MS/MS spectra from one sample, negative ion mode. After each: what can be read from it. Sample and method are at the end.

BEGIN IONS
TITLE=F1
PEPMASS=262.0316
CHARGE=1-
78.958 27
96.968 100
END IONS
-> Likely inorganic or metal-containing ion. Retention 8.6 min. CE 35.

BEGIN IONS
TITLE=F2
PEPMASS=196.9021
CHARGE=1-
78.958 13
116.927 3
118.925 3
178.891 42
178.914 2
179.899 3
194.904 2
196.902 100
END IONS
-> Likely inorganic or metal-containing ion. Retention 11.9 min. CE 35.

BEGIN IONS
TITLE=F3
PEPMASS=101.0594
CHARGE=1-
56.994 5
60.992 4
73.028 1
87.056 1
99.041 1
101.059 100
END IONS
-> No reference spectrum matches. No confident formula. Precursor loses C2H4 to 73.028. By mass alone: 87.056 C3H7N2O-. Retention 13.5 min. CE 35.

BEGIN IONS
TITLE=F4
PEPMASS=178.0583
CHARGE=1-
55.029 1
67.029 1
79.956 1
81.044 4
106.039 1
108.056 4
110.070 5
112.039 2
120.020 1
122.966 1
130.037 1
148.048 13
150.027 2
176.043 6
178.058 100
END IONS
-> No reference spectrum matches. No confident formula. Precursor loses C2H4 to 150.027, CH2O to 148.048. Retention 13.5 min. CE 35.

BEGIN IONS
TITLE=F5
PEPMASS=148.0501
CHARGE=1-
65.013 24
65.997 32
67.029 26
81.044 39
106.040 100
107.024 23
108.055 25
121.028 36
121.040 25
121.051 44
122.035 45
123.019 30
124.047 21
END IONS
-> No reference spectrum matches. No confident formula. Precursor loses HCN to 121.040, C2H2O to 106.040. Retention 16.0 min. CE 35.

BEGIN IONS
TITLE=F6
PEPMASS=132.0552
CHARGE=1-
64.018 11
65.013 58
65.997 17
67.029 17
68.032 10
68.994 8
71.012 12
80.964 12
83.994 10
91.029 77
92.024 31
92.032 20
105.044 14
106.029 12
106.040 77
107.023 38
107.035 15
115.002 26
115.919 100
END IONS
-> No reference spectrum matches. No confident formula. Precursor loses HCN to 105.044. Retention 17.7 min. CE 35.

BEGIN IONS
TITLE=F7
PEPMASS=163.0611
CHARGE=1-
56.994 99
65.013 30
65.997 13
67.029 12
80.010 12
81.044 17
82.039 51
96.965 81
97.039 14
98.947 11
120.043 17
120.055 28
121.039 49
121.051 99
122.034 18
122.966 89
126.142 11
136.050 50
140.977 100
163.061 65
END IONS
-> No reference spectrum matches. No confident formula. Precursor loses HCN to 136.050, C2H2O to 121.051. The spectrum may be mixed. Retention 17.9 min. CE 35.

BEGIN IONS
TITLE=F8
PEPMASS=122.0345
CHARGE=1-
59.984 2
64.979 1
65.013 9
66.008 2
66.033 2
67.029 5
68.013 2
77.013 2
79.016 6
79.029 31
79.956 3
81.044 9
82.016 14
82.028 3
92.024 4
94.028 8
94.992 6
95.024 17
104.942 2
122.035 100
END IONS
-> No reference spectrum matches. No confident formula. Precursor loses HCN to 95.024, CH2O to 92.024, HNCO to 79.029. Retention 20.9 min. CE 35.

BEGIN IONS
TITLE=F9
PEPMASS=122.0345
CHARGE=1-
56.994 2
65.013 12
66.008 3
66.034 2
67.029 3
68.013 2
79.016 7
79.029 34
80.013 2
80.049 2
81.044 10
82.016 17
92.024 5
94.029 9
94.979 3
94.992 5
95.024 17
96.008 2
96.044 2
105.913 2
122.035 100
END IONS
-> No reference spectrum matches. No confident formula. Precursor loses HCN to 95.024, CH2O to 92.024, HNCO to 79.029. Retention 21.7 min. CE 35.

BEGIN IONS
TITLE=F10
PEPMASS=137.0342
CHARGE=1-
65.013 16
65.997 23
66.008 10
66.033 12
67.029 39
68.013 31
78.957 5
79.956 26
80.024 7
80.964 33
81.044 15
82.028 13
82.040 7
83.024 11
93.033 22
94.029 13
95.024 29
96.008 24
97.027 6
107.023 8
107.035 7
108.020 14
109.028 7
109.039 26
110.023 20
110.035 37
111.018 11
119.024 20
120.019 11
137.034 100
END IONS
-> Possibly a dimer of the ion at 68.013. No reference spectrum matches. No confident formula. Precursor loses H2O to 119.024, HCN to 110.023, CO to 109.039, C2H2O to 95.024. By mass alone: 108.020 C4H2N3O-, 107.035 C3H7O4-. Retention 22.5 min. CE 35.

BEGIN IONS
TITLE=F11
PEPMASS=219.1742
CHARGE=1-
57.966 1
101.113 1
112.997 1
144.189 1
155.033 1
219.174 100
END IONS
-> Best ion formula, uncertain: C15H23O-. Retention 27.8 min. CE 35.

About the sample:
Source: Mus musculus
Mass spectrometer: Thermo Q Exactive Orbitrap
Preparation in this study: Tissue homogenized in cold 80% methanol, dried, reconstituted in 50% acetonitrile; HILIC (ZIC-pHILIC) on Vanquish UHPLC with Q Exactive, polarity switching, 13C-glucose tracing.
Material: placenta
Genotype: Akita (diabetic dam)
Method: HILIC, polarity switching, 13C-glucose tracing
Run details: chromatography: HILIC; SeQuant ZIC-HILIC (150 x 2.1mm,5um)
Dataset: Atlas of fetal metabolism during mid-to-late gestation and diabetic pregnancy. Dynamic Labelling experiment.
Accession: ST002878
